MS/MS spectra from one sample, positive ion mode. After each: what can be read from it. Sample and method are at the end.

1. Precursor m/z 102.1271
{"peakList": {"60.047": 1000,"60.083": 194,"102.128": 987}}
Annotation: Best ion formula, uncertain: C6H16N+. It comes off at 1.0 min.

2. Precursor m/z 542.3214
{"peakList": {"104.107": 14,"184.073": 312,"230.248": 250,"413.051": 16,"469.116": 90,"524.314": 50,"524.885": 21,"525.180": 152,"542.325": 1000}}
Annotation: Probably LPC 20:5, C28H48NO7P, as [M+H]+. It comes off at 0.9 min.

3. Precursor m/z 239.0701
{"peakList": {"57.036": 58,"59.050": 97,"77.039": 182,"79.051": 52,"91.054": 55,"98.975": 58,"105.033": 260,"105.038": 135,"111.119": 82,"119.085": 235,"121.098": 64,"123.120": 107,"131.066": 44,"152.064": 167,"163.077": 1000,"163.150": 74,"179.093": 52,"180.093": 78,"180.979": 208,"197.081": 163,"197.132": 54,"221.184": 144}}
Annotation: Best ion formula, uncertain: C15H11O3+. The call may need more than this one scan. It comes off at 1.1 min.

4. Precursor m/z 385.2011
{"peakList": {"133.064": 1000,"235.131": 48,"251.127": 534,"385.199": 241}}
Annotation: Assigned ions: 251.127 C14H19O4+, 133.064 C9H9O+. Likely formula C23H28O5 ([M+H]+, ion C23H29O5+). It comes off at 1.0 min.

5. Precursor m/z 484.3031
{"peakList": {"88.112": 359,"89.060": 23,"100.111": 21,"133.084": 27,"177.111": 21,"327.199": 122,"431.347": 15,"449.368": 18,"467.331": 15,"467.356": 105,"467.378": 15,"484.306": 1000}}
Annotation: Low-mass fragments fit 89.060 C4H9O2+, 88.112 C5H14N+. No formula scored well. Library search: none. It comes off at 1.0 min.

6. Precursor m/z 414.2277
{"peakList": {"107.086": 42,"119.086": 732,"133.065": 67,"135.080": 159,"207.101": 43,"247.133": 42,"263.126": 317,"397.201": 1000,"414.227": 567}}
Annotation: Precursor loses NH3 to 397.201. Likely formula C24H28O5 ([M+NH4]+, ion C24H32NO5+). It comes off at 0.9 min.

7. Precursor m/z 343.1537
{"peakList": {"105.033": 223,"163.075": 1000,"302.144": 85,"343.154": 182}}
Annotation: Peaks explained: 163.075 C10H11O2+, 105.033 C7H5O+. Tentatively Di(propylene glycol) dibenzoate, CC(COCC(C)OC(=O)c1ccccc1)OC(=O)c1ccccc1 (C20H22O5, [M+H]+). It comes off at 1.0 min.
Ranked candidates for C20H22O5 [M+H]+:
  0.69 Di(propylene glycol) dibenzoate, CC(COCC(C)OC(=O)c1ccccc1)OC(=O)c1ccccc1
  0.09 2-(2-benzoyloxypropoxy)propyl benzoate, CC(COC(=O)c1ccccc1)OCC(C)OC(=O)c1ccccc1
  0.08 3-(3-benzoyloxypropoxy)propyl benzoate, O=C(OCCCOCCCOC(=O)c1ccccc1)c1ccccc1
  0.08 2-(1-benzoyloxypropan-2-yloxy)propyl benzoate, CC(COC(=O)c1ccccc1)OC(C)COC(=O)c1ccccc1
  0.06 other

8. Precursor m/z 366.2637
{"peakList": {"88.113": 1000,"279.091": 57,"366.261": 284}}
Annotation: Best ion formula, uncertain: C21H36NO4+. It comes off at 1.0 min.
Ranked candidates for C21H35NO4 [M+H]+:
  0.07 CCCCCCCCCCCCNC(Cc1ccc(O)c(O)c1)C(=O)O
  0.93 other

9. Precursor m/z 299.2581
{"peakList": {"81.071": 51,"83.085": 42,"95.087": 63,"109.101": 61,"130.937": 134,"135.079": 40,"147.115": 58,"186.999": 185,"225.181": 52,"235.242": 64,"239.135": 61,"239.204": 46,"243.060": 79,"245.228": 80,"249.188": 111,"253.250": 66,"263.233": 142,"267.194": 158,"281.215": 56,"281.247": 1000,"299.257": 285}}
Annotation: Precursor loses H2O to 281.247. Best ion formula, uncertain: C18H35O3+. Another ion of the same compound would help confirm this. It comes off at 1.0 min.

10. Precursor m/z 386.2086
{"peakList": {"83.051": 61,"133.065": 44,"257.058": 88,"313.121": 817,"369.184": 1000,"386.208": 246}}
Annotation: Precursor loses NH3 to 369.184. Fragment formulas: 369.184 C19H30O5P+, 313.121 C15H22O5P+. Best ion formula, uncertain: C19H33NO5P+. It comes off at 0.8 min.

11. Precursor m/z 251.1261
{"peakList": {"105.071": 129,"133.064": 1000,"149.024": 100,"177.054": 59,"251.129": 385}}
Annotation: Likely formula C14H18O4 ([M+H]+, ion C14H19O4+). Likely class: Benzene and substituted derivatives. It comes off at 0.9 min.

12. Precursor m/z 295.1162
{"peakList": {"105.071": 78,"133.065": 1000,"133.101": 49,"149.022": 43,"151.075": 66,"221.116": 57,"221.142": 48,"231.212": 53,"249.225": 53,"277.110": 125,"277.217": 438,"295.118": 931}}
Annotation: Best ion formula, uncertain: C15H19O6+. The call may need more than this one scan. It comes off at 0.8 min.

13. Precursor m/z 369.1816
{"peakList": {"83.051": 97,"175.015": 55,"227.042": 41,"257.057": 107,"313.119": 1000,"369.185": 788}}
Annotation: Precursor loses C4H8 to 313.119. Candidate ion formulas, none certain: C21H25N2O4+ 0.61. If right, neutral C21H24N2O4, [M+H]+. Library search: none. It comes off at 0.8 min.

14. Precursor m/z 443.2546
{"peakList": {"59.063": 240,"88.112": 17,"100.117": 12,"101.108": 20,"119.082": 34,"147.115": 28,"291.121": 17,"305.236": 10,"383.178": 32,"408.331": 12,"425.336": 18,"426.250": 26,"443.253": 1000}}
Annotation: Low-mass fragments fit 101.108 C5H13N2+, 88.112 C5H14N+. No formula scored well. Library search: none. It comes off at 1.0 min.

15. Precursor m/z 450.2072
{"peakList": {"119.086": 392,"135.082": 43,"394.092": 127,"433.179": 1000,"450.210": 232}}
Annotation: Precursor loses NH3 to 433.179. Low-mass fragments fit 119.086 C9H11+. Candidate ion formulas, none certain: C30H28NO3+ 0.73. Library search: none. It comes off at 0.9 min.

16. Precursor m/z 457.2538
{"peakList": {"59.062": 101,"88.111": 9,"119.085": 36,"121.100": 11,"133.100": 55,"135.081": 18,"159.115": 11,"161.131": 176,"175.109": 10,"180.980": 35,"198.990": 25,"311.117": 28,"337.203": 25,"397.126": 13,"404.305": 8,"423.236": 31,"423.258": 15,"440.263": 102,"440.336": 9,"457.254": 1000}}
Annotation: Low-mass fragments fit 135.081 C9H11O+, 119.085 C9H11+. No formula scored well. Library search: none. It comes off at 1.0 min.

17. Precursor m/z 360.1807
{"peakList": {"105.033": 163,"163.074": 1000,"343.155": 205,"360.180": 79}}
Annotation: Precursor loses NH3 to 343.155. Assigned ions: 343.155 C20H23O5+, 163.074 C10H11O2+. Tentatively Di(propylene glycol) dibenzoate, CC(COCC(C)OC(=O)c1ccccc1)OC(=O)c1ccccc1 or a related isomer (C20H22O5, [M+NH4]+). It comes off at 1.0 min.
Ranked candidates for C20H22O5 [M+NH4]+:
  0.40 Di(propylene glycol) dibenzoate, CC(COCC(C)OC(=O)c1ccccc1)OC(=O)c1ccccc1
  0.08 3-(3-benzoyloxypropoxy)propyl benzoate, O=C(OCCCOCCCOC(=O)c1ccccc1)c1ccccc1
  0.04 2-(2-benzoyloxypropoxy)propyl benzoate, CC(COC(=O)c1ccccc1)OCC(C)OC(=O)c1ccccc1
  0.03 2-(1-benzoyloxypropan-2-yloxy)propyl benzoate, CC(COC(=O)c1ccccc1)OC(C)COC(=O)c1ccccc1
  0.45 other

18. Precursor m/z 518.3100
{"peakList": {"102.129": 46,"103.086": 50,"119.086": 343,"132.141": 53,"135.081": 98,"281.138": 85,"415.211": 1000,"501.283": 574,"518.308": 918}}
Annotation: Precursor loses NH3 to 501.283. Low-mass fragments fit 119.086 C9H11+, 103.086 C4H11N2O+. Candidate ion formulas, none certain: C25H40N7O5+ 0.09. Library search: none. It comes off at 0.8 min.

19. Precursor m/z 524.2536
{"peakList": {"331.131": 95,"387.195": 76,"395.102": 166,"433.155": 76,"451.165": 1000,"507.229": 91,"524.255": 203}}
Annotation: No formula scored well. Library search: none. It comes off at 0.9 min.

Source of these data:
Sample origin: Mus musculus
Run details: method: positive mode; health: muscular dystrophy model; genotype: mdx/mTR mutant; material: tibialis anterior skeletal muscle
Title: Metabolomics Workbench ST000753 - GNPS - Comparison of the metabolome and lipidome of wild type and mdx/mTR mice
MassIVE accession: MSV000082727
